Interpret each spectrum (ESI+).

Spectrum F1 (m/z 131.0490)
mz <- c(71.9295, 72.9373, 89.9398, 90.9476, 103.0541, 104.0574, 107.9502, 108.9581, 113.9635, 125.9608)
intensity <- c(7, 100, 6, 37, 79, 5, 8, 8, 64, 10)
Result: Composition C9H7O+; not identified further. Some main peaks are unassigned, so the spectrum may be mixed. Elutes at 42 s.

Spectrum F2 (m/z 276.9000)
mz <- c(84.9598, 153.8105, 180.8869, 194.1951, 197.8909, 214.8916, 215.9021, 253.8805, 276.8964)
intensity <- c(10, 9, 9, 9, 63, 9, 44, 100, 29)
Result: Reads as inorganic or metal-containing ion. Estimated probability 0.80. Elutes at 47 s.

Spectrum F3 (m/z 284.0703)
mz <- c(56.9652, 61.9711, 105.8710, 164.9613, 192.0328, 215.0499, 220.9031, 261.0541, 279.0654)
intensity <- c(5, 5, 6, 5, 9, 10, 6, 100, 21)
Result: Reads as metal adduct ion. Estimated probability 0.72. Elutes at 87 s.

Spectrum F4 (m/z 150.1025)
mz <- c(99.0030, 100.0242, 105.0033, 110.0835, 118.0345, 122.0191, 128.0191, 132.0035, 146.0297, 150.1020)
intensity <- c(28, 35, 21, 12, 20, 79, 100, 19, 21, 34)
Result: Best ion formula, uncertain: C8H12N3+. Some main peaks are unassigned, so the spectrum may be mixed. Elutes at 265 s.

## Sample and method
Source given for the study: food fermentation metagenome
Instrument: Q Exactive
Preparation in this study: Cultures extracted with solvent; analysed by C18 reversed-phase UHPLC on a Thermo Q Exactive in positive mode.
Method: C18 RP-UHPLC positive, Q Exactive
Title: cheese cultures - Jan 2018
Repository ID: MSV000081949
